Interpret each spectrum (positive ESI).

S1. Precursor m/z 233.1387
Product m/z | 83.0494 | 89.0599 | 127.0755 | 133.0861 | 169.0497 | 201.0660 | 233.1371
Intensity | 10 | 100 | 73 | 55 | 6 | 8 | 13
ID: Ion C11H21O5+, likely [M+H]+ of C11H20O5; structure open. Confidence 0.88. It comes off at 5.0 min.
Peak formulas, by exact mass: 83.0494 C5H7O+; 89.0599 C4H9O2+; 127.0755 C7H11O2+; 133.0861 C6H13O3+; 233.1371 C11H21O5+ (precursor)

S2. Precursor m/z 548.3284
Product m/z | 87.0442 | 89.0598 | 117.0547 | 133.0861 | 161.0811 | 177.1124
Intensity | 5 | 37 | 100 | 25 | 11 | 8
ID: Likely COC(=O)COCCOCCOCCOCCOCCOCCOCCOCCOCCOCCO (C23H46O13, [M+NH4]+). Class: Carboxylic acids and derivatives. Confidence 0.73. It comes off at 4.9 min.
Candidates for C23H46O13 [M+NH4]+, with the chance of each: COC(=O)COCCOCCOCCOCCOCCOCCOCCOCCOCCOCCO (73%); O=C(O)CCOCCOCCOCCOCCOCCOCCOCCOCCOCCOCCO (4%); not listed (23%)
Peak formulas, by exact mass: 87.0442 C4H7O2+; 89.0598 C4H9O2+ (*CCOCCO); 117.0547 C5H9O3+; 133.0861 C6H13O3+ (*CCOCCOCCO); 161.0811 C7H13O4+; 177.1124 C8H17O4+ (*CCOCCOCCOCCO)

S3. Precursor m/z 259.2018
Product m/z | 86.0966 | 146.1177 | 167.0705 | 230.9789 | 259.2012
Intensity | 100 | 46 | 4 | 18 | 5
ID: [M+H]+ of C13H26N2O3; a weak lead is Leu-leu-ome, COC(=O)C(CC(C)C)NC(=O)C(N)CC(C)C or something close to it. Class: Carboxylic acids and derivatives. Confidence 0.51. It comes off at 5.0 min.
Candidates for C13H26N2O3 [M+H]+, with the chance of each: Leu-leu-ome, COC(=O)C(CC(C)C)NC(=O)C(N)CC(C)C (51%); not listed (49%)
Peak formulas, by exact mass: 86.0966 C5H12N+; 146.1177 C7H16NO2+; 259.2012 C13H27N2O3+ (precursor)

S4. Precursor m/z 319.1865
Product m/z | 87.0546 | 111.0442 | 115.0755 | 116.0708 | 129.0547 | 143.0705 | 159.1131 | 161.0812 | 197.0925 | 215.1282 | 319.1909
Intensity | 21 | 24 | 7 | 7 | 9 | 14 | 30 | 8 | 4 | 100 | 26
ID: Best ion formula, uncertain: C14H27N2O6+. Another ion of the same compound would help confirm this. Confidence 0.54. It comes off at 4.9 min.
Peak formulas, by exact mass: 87.0546 C3H7N2O+; 111.0442 C6H7O2+; 115.0755 C6H11O2+; 116.0708 C5H10NO2+; 129.0547 C6H9O3+; 143.0705 C7H11O3+; 159.1131 C7H15N2O2+; 161.0812 C7H13O4+; 215.1282 C11H19O4+

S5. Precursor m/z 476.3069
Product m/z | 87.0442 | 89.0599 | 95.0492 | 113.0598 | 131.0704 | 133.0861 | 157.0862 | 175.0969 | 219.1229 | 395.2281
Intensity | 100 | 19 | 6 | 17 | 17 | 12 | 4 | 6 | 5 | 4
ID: Likely decaethylene glycol, OCCOCCOCCOCCOCCOCCOCCOCCOCCOCCO (C20H42O11, [M+NH4]+). Class: Organooxygen compounds. Confidence 0.73. It comes off at 4.8 min.
Candidates for C20H42O11 [M+NH4]+, with the chance of each: decaethylene glycol, OCCOCCOCCOCCOCCOCCOCCOCCOCCOCCO (73%); COC(COCCOCCOCCOCCOCCOCCOCCOCCO)OC (3%); not listed (24%)
Peak formulas, by exact mass: 87.0442 C4H7O2+; 89.0599 C4H9O2+ (*CCOCCO); 95.0492 C6H7O+; 113.0598 C6H9O2+; 131.0704 C6H11O3+; 133.0861 C6H13O3+ (*CCOCCOCCO); 157.0862 C8H13O3+; 175.0969 C8H15O4+; 219.1229 C10H19O5+; 395.2281 C18H35O9+

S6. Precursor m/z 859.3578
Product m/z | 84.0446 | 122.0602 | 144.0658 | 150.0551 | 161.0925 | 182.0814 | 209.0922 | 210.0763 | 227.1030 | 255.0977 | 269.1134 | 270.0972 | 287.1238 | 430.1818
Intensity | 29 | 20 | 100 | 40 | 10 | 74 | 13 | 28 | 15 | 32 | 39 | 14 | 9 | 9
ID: Best ion formula, uncertain: C36H55N6O18+. Confidence 0.65. It comes off at 4.9 min.
Peak formulas, by exact mass: 84.0446 C4H6NO+; 122.0602 C7H8NO+; 144.0658 C6H10NO3+; 150.0551 C8H8NO2+; 161.0925 C6H13N2O3+; 182.0814 C9H12NO3+; 209.0922 C10H13N2O3+; 210.0763 C10H12NO4+; 227.1030 C10H15N2O4+; 255.0977 C11H15N2O5+; 269.1134 C12H17N2O5+; 270.0972 C12H16NO6+; 287.1238 C12H19N2O6+

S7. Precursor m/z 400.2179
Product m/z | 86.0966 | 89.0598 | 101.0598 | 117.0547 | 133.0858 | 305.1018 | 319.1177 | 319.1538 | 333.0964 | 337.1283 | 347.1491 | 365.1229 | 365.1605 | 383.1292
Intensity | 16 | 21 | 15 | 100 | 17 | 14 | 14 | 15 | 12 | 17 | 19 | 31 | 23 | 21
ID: [M+NH4]+ of C16H30O10; a weak lead is COC(=O)COCCOCCOCCOCCOCCOCC(=O)OC or something close to it. Much of the strong signal is not assigned to this ion. It comes off at 4.7 min.

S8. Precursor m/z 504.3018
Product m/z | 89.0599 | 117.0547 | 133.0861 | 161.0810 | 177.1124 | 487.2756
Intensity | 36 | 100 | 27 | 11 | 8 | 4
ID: Likely COC(=O)COCCOCCOCCOCCOCCOCCOCCOCCOCCO (C21H42O12, [M+NH4]+). Class: Carboxylic acids and derivatives. Confidence 0.78. It comes off at 4.8 min.
Candidates for C21H42O12 [M+NH4]+, with the chance of each: COC(=O)COCCOCCOCCOCCOCCOCCOCCOCCOCCO (78%); not listed (22%)
Peak formulas, by exact mass: 89.0599 C4H9O2+ (*CCOCCO); 117.0547 C5H9O3+; 133.0861 C6H13O3+ (*CCOCCOCCO); 161.0810 C7H13O4+; 177.1124 C8H17O4+ (*CCOCCOCCOCCO); 487.2756 C21H43O12+

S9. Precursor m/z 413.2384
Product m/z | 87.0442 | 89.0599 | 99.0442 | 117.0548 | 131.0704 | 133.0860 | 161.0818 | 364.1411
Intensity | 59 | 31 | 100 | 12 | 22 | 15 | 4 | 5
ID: [M+H]+ of C18H36O10; a weak lead is COC(=O)CCOCCOCCOCCOCCOCCOCCOCCO or something close to it. Confidence 0.51. It comes off at 4.7 min.
Candidates for C18H36O10 [M+H]+, with the chance of each: COC(=O)CCOCCOCCOCCOCCOCCOCCOCCO (40%); not listed (60%)
Peak formulas, by exact mass: 87.0442 C4H7O2+; 89.0599 C4H9O2+; 99.0442 C5H7O2+; 117.0548 C5H9O3+; 131.0704 C6H11O3+; 133.0860 C6H13O3+; 161.0818 C7H13O4+

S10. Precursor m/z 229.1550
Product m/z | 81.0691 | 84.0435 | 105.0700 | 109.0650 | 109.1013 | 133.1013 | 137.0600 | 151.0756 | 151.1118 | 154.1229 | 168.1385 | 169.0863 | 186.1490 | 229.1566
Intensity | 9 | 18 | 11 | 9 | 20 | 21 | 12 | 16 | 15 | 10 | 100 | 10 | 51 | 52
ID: Precursor loses HNCO to 186.1490, C2H5NO2 to 154.1229. Fragments with one fitting formula: 169.0863 C9H13O3+, 168.1385 C10H18NO+, 154.1229 C9H16NO+, 151.1118 C10H15O+, 133.1013 C10H13+, 109.1013 C8H13+, 109.0650 C7H9O+, 105.0700 C8H9+. Ranked ion formulas (unconfirmed): C11H21N2O3+, score 0.46. It comes off at 4.8 min.

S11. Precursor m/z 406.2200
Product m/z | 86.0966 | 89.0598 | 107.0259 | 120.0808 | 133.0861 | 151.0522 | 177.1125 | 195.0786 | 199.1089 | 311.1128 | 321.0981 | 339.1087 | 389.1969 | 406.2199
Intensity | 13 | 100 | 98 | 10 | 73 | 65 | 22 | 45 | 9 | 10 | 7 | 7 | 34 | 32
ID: Tentatively OCCOCCOCCOCCOCCOCCOCCOCCCl (C16H33ClO8, [M+NH4]+). Class: Organooxygen compounds. Confidence 0.65. It comes off at 5.0 min.
Candidates for C16H33ClO8 [M+NH4]+, with the chance of each: OCCOCCOCCOCCOCCOCCOCCOCCCl (65%); not listed (35%)
Peak formulas, by exact mass: 89.0598 C4H9O2+; 107.0259 C4H8ClO+; 133.0861 C6H13O3+; 151.0522 C6H12ClO2+; 177.1125 C8H17O4+; 195.0786 C8H16ClO3+; 406.2199 C16H37ClNO8+ (precursor)

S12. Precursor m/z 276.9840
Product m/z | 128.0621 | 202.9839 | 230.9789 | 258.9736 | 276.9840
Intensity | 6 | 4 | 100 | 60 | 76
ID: Likely inorganic or metal-containing ion. Confidence 0.80. It comes off at 5.0 min.

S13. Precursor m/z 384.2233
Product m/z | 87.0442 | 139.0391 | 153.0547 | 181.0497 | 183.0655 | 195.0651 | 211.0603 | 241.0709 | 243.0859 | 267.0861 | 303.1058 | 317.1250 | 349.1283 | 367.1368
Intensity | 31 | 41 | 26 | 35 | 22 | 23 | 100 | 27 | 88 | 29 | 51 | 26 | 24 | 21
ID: Ion C16H34NO9+, likely [M+NH4]+ of C16H30O9; structure open. A better scan would help confirm this. Confidence 0.76. It comes off at 4.8 min.
Peak formulas, by exact mass: 87.0442 C4H7O2+; 139.0391 C7H7O3+; 153.0547 C8H9O3+; 181.0497 C9H9O4+; 183.0655 C9H11O4+; 195.0651 C10H11O4+; 211.0603 C10H11O5+

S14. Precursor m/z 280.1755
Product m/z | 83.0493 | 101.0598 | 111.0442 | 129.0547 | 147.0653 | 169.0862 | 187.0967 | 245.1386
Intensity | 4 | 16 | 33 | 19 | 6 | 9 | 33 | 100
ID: [M+NH4]+ of C12H22O6; a weak lead is bis(2-hydroxypropyl) hexanedioate, CC(O)COC(=O)CCCCC(=O)OCC(C)O or something close to it. Class: Fatty Acyls. Confidence 0.51. It comes off at 4.8 min.
Candidates for C12H22O6 [M+NH4]+, with the chance of each: bis(2-hydroxypropyl) hexanedioate, CC(O)COC(=O)CCCCC(=O)OCC(C)O (39%); bis(1-hydroxypropan-2-yl) hexanedioate, CC(CO)OC(=O)CCCCC(=O)OC(C)CO (7%); bis(3-hydroxypropyl) hexanedioate, O=C(CCCCC(=O)OCCCO)OCCCO (4%); not listed (50%)
Peak formulas, by exact mass: 83.0493 C5H7O+; 101.0598 C5H9O2+; 111.0442 C6H7O2+; 129.0547 C6H9O3+; 147.0653 C6H11O4+; 169.0862 C9H13O3+; 187.0967 C9H15O4+; 245.1386 C12H21O5+

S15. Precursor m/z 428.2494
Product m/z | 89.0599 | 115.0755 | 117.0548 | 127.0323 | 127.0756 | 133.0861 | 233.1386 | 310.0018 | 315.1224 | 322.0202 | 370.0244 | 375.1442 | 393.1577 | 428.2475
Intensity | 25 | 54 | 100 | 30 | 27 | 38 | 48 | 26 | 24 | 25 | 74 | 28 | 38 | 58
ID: Best ion formula, uncertain: C18H38NO10+. A better scan would help confirm this. Much of the strong signal is not assigned to this ion. It comes off at 5.0 min.

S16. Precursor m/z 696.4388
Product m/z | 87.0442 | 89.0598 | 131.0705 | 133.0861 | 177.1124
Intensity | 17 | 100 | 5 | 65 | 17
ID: Likely HO-PEG15-OH, OCCOCCOCCOCCOCCOCCOCCOCCOCCOCCOCCOCCOCCOCCOCCO (C30H62O16, [M+NH4]+). Class: Organooxygen compounds. Confidence 0.89. It comes off at 4.9 min.
Candidates for C30H62O16 [M+NH4]+, with the chance of each: HO-PEG15-OH, OCCOCCOCCOCCOCCOCCOCCOCCOCCOCCOCCOCCOCCOCCOCCO (89%); not listed (11%)
Peak formulas, by exact mass: 87.0442 C4H7O2+; 89.0598 C4H9O2+ (*CCOCCO); 131.0705 C6H11O3+; 133.0861 C6H13O3+ (*CCOCCOCCO); 177.1124 C8H17O4+ (*CCOCCOCCOCCO)

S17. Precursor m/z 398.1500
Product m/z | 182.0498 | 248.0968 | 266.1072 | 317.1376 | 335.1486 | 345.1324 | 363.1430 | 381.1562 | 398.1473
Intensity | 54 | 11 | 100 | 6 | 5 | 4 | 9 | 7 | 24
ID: [M+H]+ of C16H23N5O5S; a weak lead is 2-Methylthioribosyl-trans-zeatin, CSc1nc(NCC=C(C)CO)c2ncn(C3OC(CO)C(O)C3O)c2n1 or something close to it. Confidence 0.51. It comes off at 5.1 min.
Candidates for C16H23N5O5S [M+H]+, with the chance of each: 2-Methylthioribosyl-trans-zeatin, CSc1nc(NCC=C(C)CO)c2ncn(C3OC(CO)C(O)C3O)c2n1 (27%); not listed (73%)
Peak formulas, by exact mass: 182.0498 C6H8N5S+; 248.0968 C11H14N5S+; 266.1072 C11H16N5OS+; 398.1473 C16H24N5O5S+ (precursor)

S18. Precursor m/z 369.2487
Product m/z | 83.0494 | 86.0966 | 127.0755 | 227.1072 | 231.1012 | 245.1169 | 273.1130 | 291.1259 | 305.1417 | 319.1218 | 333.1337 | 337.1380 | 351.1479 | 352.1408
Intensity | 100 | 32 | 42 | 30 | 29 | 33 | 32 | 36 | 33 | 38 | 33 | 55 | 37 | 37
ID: Fragments with one fitting formula: 127.0755 C7H11O2+, 86.0966 C5H12N+, 83.0494 C5H7O+. It comes off at 4.7 min.

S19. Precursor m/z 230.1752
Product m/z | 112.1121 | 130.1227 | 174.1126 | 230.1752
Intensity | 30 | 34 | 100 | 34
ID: Likely Icaridin, CCC(C)OC(=O)N1CCCCC1CCO (C12H23NO3, [M+H]+). Class: Piperidines. Confidence 0.81. It comes off at 4.7 min.
Candidates for C12H23NO3 [M+H]+, with the chance of each: Icaridin, CCC(C)OC(=O)N1CCCCC1CCO (81%); not listed (19%)
Peak formulas, by exact mass: 112.1121 C7H14N+; 130.1227 C7H16NO+ (*N1CCCCC1CCO); 174.1126 C8H16NO3+ (*OC(=O)N1CCCCC1CCO); 230.1752 C12H24NO3+ (precursor)

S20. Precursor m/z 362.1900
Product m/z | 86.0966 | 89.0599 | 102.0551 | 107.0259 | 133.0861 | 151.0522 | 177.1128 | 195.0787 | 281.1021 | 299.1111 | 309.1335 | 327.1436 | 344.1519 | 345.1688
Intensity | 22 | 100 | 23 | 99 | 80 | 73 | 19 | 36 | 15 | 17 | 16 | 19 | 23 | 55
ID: Fragments with one fitting formula: 133.0861 C6H13O3+, 102.0551 C4H8NO2+, 89.0599 C4H9O2+, 86.0966 C5H12N+. It comes off at 4.8 min.

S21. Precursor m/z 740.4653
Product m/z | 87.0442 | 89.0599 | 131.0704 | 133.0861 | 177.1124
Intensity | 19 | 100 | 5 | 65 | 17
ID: Likely HO-PEG16-OH, OCCOCCOCCOCCOCCOCCOCCOCCOCCOCCOCCOCCOCCOCCOCCOCCO (C32H66O17, [M+NH4]+). Confidence 0.84. It comes off at 5.0 min.
Candidates for C32H66O17 [M+NH4]+, with the chance of each: HO-PEG16-OH, OCCOCCOCCOCCOCCOCCOCCOCCOCCOCCOCCOCCOCCOCCOCCOCCO (84%); not listed (16%)
Peak formulas, by exact mass: 87.0442 C4H7O2+; 89.0599 C4H9O2+ (*CCOCCO); 131.0704 C6H11O3+; 133.0861 C6H13O3+ (*CCOCCOCCO); 177.1124 C8H17O4+ (*CCOCCOCCOCCO)

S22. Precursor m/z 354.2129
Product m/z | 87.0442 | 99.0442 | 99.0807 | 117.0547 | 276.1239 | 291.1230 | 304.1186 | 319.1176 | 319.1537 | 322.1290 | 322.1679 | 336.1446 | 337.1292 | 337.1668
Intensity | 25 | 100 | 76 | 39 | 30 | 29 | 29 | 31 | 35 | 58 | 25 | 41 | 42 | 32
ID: Fragments with one fitting formula: 117.0547 C5H9O3+, 99.0807 C6H11O+, 99.0442 C5H7O2+, 87.0442 C4H7O2+. It comes off at 4.9 min.

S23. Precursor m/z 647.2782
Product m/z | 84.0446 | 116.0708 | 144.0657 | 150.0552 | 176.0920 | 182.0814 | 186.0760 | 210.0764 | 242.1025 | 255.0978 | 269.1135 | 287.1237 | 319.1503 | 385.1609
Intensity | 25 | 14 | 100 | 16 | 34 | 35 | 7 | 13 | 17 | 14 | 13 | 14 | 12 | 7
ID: Ranked ion formulas (unconfirmed): C27H43N4O14+, score 0.69. The first would be C27H42N4O14 as [M+H]+. If C27H43N4O14+: main product ions: 385.1609 C17H25N2O8+, 319.1503 C13H23N2O7+, 287.1237 C12H19N2O6+, 269.1135 C12H17N2O5+, 255.0978 C11H15N2O5+, 242.1025 C11H16NO5+, 210.0764 C10H12NO4+, 186.0760 C8H12NO4+, 182.0814 C9H12NO3+, 176.0920 C7H14NO4+, 150.0552 C8H8NO2+, 144.0657 C6H10NO3+, 116.0708 C5H10NO2+, 84.0446 C4H6NO+. It comes off at 5.0 min.

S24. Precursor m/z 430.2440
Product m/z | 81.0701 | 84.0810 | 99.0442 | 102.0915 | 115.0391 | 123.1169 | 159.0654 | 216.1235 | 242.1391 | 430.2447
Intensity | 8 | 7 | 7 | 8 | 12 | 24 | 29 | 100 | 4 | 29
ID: Likely COC(=O)CCC(=O)OCCN1C(C)(C)CC(OC(=O)CCC(=O)OC)CC1(C)C (C21H35NO8, [M+H]+). Class: Carboxylic acids and derivatives. Confidence 0.78. It comes off at 4.9 min.
Candidates for C21H35NO8 [M+H]+, with the chance of each: COC(=O)CCC(=O)OCCN1C(C)(C)CC(OC(=O)CCC(=O)OC)CC1(C)C (78%); not listed (22%)
Peak formulas, by exact mass: 81.0701 C6H9+; 84.0810 C5H10N+ tetrahydropyridinium (piperidine type); 99.0442 C5H7O2+; 102.0915 C5H12NO+; 115.0391 C5H7O3+ (*C(=O)CCC(=O)OC); 123.1169 C9H15+; 159.0654 C7H11O4+ (*CCOC(=O)CCC(=O)OC); 216.1235 C10H18NO4+; 242.1391 C12H20NO4+; 430.2447 C21H36NO8+ (precursor)

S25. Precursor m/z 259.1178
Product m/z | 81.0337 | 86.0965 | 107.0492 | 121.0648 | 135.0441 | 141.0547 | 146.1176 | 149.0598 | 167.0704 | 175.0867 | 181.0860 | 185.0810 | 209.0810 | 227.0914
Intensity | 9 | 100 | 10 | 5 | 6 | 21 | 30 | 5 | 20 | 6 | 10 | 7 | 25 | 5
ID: Fragments with one fitting formula: 167.0704 C9H11O3+, 141.0547 C7H9O3+, 121.0648 C8H9O+, 107.0492 C7H7O+, 86.0965 C5H12N+, 81.0337 C5H5O+. It comes off at 4.8 min.

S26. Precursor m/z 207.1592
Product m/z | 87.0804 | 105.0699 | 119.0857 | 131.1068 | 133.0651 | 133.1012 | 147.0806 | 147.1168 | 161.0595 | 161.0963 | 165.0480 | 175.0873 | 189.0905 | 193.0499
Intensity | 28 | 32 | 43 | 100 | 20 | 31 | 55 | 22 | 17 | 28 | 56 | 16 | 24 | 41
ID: Ion formula C10H23O4+; adduct and structure open. A better scan would help confirm this. It comes off at 4.7 min.

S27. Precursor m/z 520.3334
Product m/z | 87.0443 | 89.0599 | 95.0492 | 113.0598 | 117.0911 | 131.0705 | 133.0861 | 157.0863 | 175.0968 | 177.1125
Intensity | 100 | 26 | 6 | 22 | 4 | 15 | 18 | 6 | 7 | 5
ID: Likely undecaethylene glycol, OCCOCCOCCOCCOCCOCCOCCOCCOCCOCCOCCO (C22H46O12, [M+NH4]+). Confidence 0.71. It comes off at 4.9 min.
Candidates for C22H46O12 [M+NH4]+, with the chance of each: undecaethylene glycol, OCCOCCOCCOCCOCCOCCOCCOCCOCCOCCOCCO (71%); not listed (29%)
Peak formulas, by exact mass: 87.0443 C4H7O2+; 89.0599 C4H9O2+ (*CCOCCO); 95.0492 C6H7O+; 113.0598 C6H9O2+; 117.0911 C6H13O2+; 131.0705 C6H11O3+; 133.0861 C6H13O3+ (*CCOCCOCCO); 157.0863 C8H13O3+; 175.0968 C8H15O4+; 177.1125 C8H17O4+ (*CCOCCOCCOCCO)

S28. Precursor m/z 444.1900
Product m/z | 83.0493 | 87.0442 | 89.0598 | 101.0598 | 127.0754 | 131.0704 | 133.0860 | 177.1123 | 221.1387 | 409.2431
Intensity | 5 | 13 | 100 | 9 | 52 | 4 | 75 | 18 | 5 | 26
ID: Fragments with one fitting formula: 133.0860 C6H13O3+, 127.0754 C7H11O2+, 101.0598 C5H9O2+, 89.0598 C4H9O2+, 87.0442 C4H7O2+, 83.0493 C5H7O+. It comes off at 4.8 min.

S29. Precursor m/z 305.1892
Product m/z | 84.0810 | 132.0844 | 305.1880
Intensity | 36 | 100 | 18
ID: Fragments with one fitting formula: 84.0810 C5H10N+. Ranked ion formulas (unconfirmed): C14H29N2O3S+, score 0.09. It comes off at 5.1 min.

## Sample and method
Source given for the study: environmental samples
MS platform: Q Exactive
Study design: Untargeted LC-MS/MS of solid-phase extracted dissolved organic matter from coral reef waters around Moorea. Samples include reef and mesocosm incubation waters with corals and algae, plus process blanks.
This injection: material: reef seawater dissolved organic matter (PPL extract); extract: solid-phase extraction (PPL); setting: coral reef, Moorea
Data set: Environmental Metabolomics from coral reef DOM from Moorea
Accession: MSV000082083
